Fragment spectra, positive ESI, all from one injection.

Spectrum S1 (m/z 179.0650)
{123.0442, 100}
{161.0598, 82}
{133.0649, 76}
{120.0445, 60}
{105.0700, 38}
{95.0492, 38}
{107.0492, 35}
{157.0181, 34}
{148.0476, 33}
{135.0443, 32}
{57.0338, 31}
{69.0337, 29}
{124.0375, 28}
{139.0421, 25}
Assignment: Small ions: 105.0700 C8H9+. Formula: undetermined. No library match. tR 0.3 min.

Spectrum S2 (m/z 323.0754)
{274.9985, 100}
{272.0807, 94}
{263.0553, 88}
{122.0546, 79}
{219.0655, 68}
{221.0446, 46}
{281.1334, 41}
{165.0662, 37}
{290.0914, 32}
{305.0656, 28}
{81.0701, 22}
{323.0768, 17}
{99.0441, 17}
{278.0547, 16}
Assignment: Tentative composition C15H15O8+. A better scan would help confirm this. Much of the strong signal is not assigned to this ion. tR 1.5 min.

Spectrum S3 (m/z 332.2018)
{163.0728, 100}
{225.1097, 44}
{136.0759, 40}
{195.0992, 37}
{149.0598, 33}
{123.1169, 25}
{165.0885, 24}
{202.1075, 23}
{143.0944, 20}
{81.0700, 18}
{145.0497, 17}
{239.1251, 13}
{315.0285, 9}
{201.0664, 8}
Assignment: Small ions: 136.0759 C8H10NO+, 123.1169 C9H15+, 81.0700 C6H9+. Formula: undetermined. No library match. tR 3.3 min.

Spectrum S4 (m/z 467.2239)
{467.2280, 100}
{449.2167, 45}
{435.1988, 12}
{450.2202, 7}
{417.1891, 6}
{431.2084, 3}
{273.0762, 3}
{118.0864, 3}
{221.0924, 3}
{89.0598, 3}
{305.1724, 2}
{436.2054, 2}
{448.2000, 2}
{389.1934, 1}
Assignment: C22H36NaO9+; most likely C22H36O9 as [M+Na]+. No structure assigned. tR 3.7 min.

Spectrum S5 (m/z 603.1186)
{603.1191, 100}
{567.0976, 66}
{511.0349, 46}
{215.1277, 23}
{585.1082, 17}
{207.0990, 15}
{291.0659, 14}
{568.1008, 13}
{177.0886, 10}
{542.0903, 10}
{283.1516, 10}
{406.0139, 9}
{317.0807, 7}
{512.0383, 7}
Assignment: Mass differences fit H2O to 585.1082, 2 H2O to 567.0976. Formula: undetermined. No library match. tR 4.3 min.

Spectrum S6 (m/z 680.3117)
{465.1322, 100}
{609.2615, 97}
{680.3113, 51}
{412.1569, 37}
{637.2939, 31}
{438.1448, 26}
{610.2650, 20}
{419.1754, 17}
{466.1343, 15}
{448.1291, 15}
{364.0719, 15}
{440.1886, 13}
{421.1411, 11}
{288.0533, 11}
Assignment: Formula: undetermined. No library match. tR 5.5 min.

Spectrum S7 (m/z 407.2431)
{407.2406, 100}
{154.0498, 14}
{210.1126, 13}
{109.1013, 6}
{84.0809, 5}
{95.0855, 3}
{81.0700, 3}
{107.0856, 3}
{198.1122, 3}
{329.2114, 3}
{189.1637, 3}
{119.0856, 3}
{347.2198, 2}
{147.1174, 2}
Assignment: Small ions: 154.0498 C7H8NO3+, 147.1174 C11H15+, 119.0856 C9H11+, 109.1013 C8H13+, 107.0856 C8H11+, 95.0855 C7H11+, 84.0809 C5H10N+, 81.0700 C6H9+. Formula: undetermined. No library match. tR 5.9 min.

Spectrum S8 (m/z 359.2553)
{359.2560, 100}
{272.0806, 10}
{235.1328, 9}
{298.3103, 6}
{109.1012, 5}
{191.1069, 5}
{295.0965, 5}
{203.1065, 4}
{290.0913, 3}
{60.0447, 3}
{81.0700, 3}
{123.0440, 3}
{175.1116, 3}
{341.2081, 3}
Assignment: The ion is C21H36NaO3+. Another ion of the same compound would help confirm this. tR 6.2 min.

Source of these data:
Organism or sample type: Alternaria
Mass spectrometer: Q Exactive
Study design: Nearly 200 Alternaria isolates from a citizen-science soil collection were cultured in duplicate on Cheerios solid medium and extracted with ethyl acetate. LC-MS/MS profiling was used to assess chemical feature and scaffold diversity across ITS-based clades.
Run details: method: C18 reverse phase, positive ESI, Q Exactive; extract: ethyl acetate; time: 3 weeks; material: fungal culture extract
Study: Chemical and Genetic Fungal Diversity
